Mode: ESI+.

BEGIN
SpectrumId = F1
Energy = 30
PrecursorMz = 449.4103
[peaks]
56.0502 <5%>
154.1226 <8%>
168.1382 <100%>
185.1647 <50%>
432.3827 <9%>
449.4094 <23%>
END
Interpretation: Tentative composition C28H53N2O2+.
Assigned peaks: m/z 56.0502 C3H6N+; m/z 154.1226 C9H16NO+; m/z 168.1382 C10H18NO+; m/z 185.1647 C10H21N2O+; m/z 449.4094 precursor

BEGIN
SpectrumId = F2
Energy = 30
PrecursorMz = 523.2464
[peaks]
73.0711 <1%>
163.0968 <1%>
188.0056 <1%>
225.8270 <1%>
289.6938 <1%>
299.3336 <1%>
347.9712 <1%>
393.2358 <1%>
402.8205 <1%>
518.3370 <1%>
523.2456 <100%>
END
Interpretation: Composition C29H40KO6+; not identified further. This ion alone may not settle the call.

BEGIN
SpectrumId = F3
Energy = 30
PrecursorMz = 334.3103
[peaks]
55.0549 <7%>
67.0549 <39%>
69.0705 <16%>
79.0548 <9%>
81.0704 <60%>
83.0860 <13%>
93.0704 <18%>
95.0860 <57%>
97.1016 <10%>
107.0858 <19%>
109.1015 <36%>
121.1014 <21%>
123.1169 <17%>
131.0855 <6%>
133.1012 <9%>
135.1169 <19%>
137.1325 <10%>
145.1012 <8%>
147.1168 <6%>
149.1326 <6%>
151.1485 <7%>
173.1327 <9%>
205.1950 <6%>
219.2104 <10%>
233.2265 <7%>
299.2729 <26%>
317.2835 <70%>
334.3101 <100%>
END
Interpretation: Composition C22H40NO+; not identified further. Class: Fatty Acyls.
Assigned peaks: m/z 55.0549 C4H7+; m/z 67.0549 C5H7+; m/z 69.0705 C5H9+; m/z 79.0548 C6H7+; m/z 81.0704 C6H9+; m/z 83.0860 C6H11+; m/z 93.0704 C7H9+; m/z 95.0860 C7H11+; m/z 97.1016 C7H13+; m/z 107.0858 C8H11+; m/z 109.1015 C8H13+; m/z 121.1014 C9H13+; m/z 123.1169 C9H15+; m/z 131.0855 C10H11+; m/z 133.1012 C10H13+; m/z 135.1169 C10H15+ (loss of C12H25NO); m/z 137.1325 C10H17+ (loss of C12H23NO); m/z 145.1012 C11H13+ (loss of C11H27NO); m/z 147.1168 C11H15+ (loss of C11H25NO); m/z 149.1326 C11H17+ (loss of C11H23NO); m/z 151.1485 C11H19+ (loss of C11H21NO); m/z 173.1327 C13H17+ (loss of C9H23NO); m/z 205.1950 C15H25+ (loss of C7H15NO); m/z 233.2265 C17H29+ (loss of C5H11NO); m/z 334.3101 precursor

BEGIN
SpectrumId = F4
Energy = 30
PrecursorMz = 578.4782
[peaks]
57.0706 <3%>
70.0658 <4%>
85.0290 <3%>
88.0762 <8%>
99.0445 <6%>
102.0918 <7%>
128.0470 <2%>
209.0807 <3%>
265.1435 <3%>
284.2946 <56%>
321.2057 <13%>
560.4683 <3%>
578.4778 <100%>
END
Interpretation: Fragments with one fitting formula: 102.0918 C5H12NO+, 99.0445 C5H7O2+, 88.0762 C4H10NO+, 85.0290 C4H5O2+, 70.0658 C4H8N+, 57.0706 C4H9+. Formula: undetermined. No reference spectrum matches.

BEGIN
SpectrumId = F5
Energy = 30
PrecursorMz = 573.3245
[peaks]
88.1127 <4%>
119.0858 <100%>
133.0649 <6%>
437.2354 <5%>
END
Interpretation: Fragments with one fitting formula: 133.0649 C9H9O+, 119.0858 C9H11+. Candidate ion formulas, none certain: C36H46ClN2O2+ 0.41. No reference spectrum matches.

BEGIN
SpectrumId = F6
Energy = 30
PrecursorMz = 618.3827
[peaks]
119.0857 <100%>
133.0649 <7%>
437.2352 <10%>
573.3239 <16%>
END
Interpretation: Fragments with one fitting formula: 133.0649 C9H9O+, 119.0857 C9H11+. Formula: undetermined. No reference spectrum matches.

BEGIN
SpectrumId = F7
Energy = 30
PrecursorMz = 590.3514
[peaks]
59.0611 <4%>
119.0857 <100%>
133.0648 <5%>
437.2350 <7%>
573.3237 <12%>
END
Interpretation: Fragments with one fitting formula: 133.0648 C9H9O+, 119.0857 C9H11+. Formula: undetermined. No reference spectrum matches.

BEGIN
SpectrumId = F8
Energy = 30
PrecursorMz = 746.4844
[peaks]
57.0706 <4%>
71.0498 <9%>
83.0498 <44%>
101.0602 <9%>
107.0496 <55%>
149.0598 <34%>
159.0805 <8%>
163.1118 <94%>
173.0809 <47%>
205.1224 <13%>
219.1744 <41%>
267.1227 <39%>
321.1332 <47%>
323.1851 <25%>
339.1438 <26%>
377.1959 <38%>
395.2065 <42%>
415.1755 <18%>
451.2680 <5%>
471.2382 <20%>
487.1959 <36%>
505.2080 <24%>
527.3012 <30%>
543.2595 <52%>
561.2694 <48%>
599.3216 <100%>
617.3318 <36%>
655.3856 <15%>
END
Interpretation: Likely formula C42H64O10 ([M+NH4]+, ion C42H68NO10+).

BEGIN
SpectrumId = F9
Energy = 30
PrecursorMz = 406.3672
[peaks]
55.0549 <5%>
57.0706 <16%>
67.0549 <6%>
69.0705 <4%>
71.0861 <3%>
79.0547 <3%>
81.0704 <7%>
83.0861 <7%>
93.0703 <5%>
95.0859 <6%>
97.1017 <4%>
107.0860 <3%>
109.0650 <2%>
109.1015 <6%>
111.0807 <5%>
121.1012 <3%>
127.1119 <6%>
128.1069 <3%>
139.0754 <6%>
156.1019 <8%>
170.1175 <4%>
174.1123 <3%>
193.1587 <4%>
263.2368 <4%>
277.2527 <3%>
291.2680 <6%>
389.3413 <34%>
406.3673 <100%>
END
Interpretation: Tentative composition C26H48NO2+.
Assigned peaks: m/z 55.0549 C4H7+; m/z 57.0706 C4H9+; m/z 67.0549 C5H7+; m/z 69.0705 C5H9+; m/z 71.0861 C5H11+; m/z 79.0547 C6H7+; m/z 81.0704 C6H9+; m/z 83.0861 C6H11+; m/z 93.0703 C7H9+; m/z 95.0859 C7H11+; m/z 97.1017 C7H13+; m/z 107.0860 C8H11+; m/z 109.0650 C7H9O+; m/z 109.1015 C8H13+; m/z 111.0807 C7H11O+; m/z 121.1012 C9H13+; m/z 127.1119 C8H15O+; m/z 128.1069 C7H14NO+; m/z 139.0754 C8H11O2+; m/z 156.1019 C8H14NO2+; m/z 170.1175 C9H16NO2+; m/z 193.1587 C13H21O+; m/z 277.2527 C19H33O+ (loss of C7H15NO); m/z 406.3673 precursor

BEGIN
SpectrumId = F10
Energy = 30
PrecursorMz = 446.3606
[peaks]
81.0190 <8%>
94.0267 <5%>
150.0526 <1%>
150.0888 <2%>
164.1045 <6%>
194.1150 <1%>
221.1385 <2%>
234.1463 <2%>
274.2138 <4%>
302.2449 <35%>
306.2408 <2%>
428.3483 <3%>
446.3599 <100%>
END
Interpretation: Composition C26H49NNaO3+; not identified further. This ion alone may not settle the call.

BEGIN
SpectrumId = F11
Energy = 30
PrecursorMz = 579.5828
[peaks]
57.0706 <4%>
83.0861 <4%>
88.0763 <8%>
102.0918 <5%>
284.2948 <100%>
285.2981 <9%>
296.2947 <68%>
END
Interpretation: Tentative composition C37H75N2O2+. Class: Fatty Acyls.
Assigned peaks: m/z 57.0706 C4H9+; m/z 83.0861 C6H11+; m/z 88.0763 C4H10NO+; m/z 102.0918 C5H12NO+; m/z 284.2948 C18H38NO+

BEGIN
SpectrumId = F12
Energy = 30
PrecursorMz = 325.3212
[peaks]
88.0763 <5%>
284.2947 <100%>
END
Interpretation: Tentative composition C20H41N2O+.

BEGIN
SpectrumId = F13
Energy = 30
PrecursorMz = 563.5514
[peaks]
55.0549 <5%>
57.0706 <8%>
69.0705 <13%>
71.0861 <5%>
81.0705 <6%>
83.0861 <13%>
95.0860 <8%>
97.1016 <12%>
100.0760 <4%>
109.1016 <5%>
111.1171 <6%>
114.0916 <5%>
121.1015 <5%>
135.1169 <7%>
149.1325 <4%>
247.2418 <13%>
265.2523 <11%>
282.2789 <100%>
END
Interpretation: Composition C36H71N2O2+; not identified further.

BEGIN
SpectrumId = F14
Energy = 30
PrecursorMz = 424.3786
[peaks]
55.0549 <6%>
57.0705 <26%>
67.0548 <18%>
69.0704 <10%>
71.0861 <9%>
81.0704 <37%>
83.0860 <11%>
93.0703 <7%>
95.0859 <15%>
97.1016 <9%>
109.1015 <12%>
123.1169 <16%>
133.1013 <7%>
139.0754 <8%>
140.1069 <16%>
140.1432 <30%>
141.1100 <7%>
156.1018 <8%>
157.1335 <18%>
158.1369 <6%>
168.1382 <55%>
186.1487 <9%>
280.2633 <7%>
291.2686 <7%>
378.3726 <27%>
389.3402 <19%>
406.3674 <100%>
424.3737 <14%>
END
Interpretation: Composition C26H50NO3+; not identified further.
Assigned peaks: m/z 55.0549 C4H7+; m/z 57.0705 C4H9+; m/z 67.0548 C5H7+; m/z 69.0704 C5H9+; m/z 71.0861 C5H11+; m/z 81.0704 C6H9+; m/z 83.0860 C6H11+; m/z 93.0703 C7H9+; m/z 95.0859 C7H11+; m/z 97.1016 C7H13+; m/z 109.1015 C8H13+; m/z 123.1169 C9H15+; m/z 133.1013 C10H13+; m/z 139.0754 C8H11O2+; m/z 140.1069 C8H14NO+; m/z 140.1432 C9H18N+; m/z 156.1018 C8H14NO2+; m/z 168.1382 C10H18NO+; m/z 186.1487 C10H20NO2+; m/z 291.2686 C20H35O+ (loss of C6H15NO2)

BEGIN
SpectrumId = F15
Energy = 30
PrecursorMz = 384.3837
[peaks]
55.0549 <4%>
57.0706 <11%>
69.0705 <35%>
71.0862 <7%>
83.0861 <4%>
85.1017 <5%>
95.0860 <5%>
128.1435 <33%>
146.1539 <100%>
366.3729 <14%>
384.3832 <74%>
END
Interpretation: Likely formula C24H49NO2 ([M+H]+, ion C24H50NO2+). Class: Fatty Acyls.
Ranked candidates for C24H49NO2 [M+H]+: CCCCCCCCCCCCCCCC(=O)NCCCCCCCCO (in silico) (0.12); 2-hexyl-N-(8-hydroxyoctyl)decanamide, CCCCCCCCC(CCCCCC)C(=O)NCCCCCCCCO (0.04); other (0.84)
Assigned peaks: m/z 55.0549 C4H7+; m/z 57.0706 C4H9+; m/z 69.0705 C5H9+; m/z 71.0862 C5H11+; m/z 83.0861 C6H11+; m/z 85.1017 C6H13+; m/z 95.0860 C7H11+; m/z 128.1435 C8H18N+; m/z 146.1539 C8H20NO+; m/z 384.3832 precursor
